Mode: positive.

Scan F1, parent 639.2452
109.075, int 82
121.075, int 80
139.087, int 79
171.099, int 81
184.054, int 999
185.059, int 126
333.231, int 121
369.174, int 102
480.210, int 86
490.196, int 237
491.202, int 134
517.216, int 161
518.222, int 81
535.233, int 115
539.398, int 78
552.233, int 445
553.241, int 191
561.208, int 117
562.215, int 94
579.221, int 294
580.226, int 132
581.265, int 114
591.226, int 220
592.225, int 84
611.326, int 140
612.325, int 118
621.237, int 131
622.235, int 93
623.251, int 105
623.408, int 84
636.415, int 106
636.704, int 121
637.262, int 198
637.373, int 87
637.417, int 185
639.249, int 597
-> Ion formula probably C35H35N4O8+. A better scan would help confirm this. Retention 5.6 min.

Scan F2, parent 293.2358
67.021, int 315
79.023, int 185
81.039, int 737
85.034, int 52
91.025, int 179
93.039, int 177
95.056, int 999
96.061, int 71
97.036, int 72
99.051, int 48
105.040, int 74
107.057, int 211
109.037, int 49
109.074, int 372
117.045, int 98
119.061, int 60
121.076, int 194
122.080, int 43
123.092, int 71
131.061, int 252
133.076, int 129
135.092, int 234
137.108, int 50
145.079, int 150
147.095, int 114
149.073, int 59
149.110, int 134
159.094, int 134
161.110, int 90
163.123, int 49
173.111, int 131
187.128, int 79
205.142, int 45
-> Formula: undetermined. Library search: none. Retention 5.6 min.

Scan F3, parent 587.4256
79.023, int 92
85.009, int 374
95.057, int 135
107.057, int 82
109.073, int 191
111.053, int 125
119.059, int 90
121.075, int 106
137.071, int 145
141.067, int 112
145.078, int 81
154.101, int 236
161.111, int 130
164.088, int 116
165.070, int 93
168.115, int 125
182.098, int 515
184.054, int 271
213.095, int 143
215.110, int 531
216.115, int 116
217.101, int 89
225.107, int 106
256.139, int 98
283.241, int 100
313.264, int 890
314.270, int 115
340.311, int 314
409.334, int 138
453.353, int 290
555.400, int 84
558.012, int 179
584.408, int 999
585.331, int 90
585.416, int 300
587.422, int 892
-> Fragments with one fitting formula: 165.070 C13H9+, 137.071 C7H9N2O+. Formula: undetermined. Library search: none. Retention 5.6 min.

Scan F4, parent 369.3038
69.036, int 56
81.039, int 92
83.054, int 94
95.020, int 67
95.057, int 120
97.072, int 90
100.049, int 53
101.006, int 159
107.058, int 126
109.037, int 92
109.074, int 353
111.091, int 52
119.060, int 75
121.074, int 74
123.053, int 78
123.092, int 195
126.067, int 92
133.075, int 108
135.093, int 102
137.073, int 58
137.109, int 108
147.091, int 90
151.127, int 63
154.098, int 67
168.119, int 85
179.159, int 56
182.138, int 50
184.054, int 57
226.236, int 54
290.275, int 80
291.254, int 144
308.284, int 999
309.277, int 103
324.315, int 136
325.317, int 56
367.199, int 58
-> Fragments with one fitting formula: 147.091 C9H11N2+, 126.067 C5H8N3O+, 119.060 C7H7N2+. Formula: undetermined. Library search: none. Retention 5.7 min.

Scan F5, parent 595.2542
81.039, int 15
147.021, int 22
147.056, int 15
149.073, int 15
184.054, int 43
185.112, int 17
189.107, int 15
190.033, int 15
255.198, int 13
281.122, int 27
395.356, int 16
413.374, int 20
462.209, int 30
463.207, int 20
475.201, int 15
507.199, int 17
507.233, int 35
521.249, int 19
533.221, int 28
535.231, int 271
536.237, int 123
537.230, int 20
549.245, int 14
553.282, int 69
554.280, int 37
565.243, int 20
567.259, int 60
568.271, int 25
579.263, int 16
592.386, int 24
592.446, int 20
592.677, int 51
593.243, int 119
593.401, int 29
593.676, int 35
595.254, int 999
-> Ion formula probably C31H40NaO10+. A better scan would help confirm this. Retention 5.7 min.

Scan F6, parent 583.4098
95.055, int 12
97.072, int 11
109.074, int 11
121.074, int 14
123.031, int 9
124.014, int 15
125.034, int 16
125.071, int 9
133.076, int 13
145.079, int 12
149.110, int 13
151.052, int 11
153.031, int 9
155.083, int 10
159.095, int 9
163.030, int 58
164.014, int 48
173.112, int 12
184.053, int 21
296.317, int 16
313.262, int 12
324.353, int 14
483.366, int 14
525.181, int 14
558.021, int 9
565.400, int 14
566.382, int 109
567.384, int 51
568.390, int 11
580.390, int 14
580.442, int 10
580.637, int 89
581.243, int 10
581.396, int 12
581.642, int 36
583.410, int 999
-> Mass differences fit NH3 to 566.382. Fragments with one fitting formula: 133.076 C8H9N2+, 125.071 C6H9N2O+, 125.034 C5H5N2O2+. Formula: undetermined. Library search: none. Retention 5.7 min.

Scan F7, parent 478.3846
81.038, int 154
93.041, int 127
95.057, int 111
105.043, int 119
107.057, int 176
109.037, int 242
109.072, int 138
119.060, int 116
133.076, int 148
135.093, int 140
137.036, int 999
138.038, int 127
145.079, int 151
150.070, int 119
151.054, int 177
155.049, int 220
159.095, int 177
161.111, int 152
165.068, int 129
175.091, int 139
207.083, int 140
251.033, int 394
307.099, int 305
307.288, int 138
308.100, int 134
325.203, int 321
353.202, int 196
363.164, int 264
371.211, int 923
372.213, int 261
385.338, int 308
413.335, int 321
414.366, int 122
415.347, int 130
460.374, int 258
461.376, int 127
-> Mass differences fit H2O to 460.374. Fragments with one fitting formula: 151.054 C12H7+, 133.076 C8H9N2+, 119.060 C7H7N2+. Formula: undetermined. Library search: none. Retention 5.7 min.

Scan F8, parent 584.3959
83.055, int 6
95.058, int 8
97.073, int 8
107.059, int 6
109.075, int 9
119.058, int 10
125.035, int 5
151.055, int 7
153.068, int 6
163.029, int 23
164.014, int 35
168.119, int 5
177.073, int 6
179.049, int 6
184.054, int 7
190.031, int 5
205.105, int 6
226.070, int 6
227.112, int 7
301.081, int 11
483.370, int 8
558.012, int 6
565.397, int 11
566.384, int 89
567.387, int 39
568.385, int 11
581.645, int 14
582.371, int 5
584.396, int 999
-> Mass differences fit H2O to 566.384. Fragments with one fitting formula: 125.035 C5H5N2O2+. Formula: undetermined. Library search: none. Retention 5.7 min.

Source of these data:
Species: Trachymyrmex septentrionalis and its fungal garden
Acquired on: impact HD
Latitude and longitude as deposited: 39.71 N, 74.66 W
Material: fungus garden
Extract: dichloromethane:methanol 2:1
Study: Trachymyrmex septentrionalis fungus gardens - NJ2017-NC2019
